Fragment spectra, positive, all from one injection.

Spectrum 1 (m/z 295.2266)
strong (>30%): 90.977 158.964 277.216 [C18H29O2+ (H2O lost)] 295.227 [C18H31O3+ (precursor)]
medium (5-30%): 79.055 [C6H7+] 81.070 [C6H9+] 93.071 [C7H9+] 95.086 [C7H11+] 99.081 [C6H11O+] 107.086 [C8H11+] 109.101 [C8H13+] 121.101 [C9H13+] 151.112 [C10H15O+] 226.952
Annotation?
Ion C18H31O3+, likely [M+H]+ of C18H30O3; structure open. Confidence 0.72. Elutes at 7.9 min.

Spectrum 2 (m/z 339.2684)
strong (>30%): 180.102 321.258 [C24H33+ (H2O lost)] 339.269 [C24H35O+ (precursor)]
medium (5-30%): 81.071 [C6H9+] 93.071 95.086 [C7H11+] 119.086 [C9H11+] 121.102 [C9H13+] 175.148 [C13H19+] 181.106 225.164 [C17H21+] 229.160 [C16H21O+] 239.180 [C18H23+] 281.226
Annotation?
Tentative composition C24H35O+. Confidence 0.66. Elutes at 8.1 min.
Ranked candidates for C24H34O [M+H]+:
CC12CCC3C(CCC4CC(=C5C=CC=C5)CCC43C)C1CCC2O (28%)
not listed (72%)

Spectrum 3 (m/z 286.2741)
strong (>30%): 268.264 [C17H34NO+ (H2O lost)]
medium (5-30%): 95.086 [C7H11+] 238.253 [C16H32N+ (CH4O2 lost)] 250.253 [C17H32N+ (2 H2O lost)]
weak (<5%): 79.055 81.071 [C6H9+] 82.066 83.086 93.071 97.102 107.086 109.102 121.102
Annotation?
Ion C17H36NO2+, likely [M+H]+ of C17H35NO2; structure open. Likely class: Organooxygen compounds. Confidence 1.00. Elutes at 8.6 min.

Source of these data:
Organism or sample type: Mus musculus
Acquired on: Q Exactive
Time: day 75
Method: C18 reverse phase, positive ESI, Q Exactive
Treatment: iron-deficient diet
Material: feces
Extract: methanol-water (4:1)
Health: healthy
Data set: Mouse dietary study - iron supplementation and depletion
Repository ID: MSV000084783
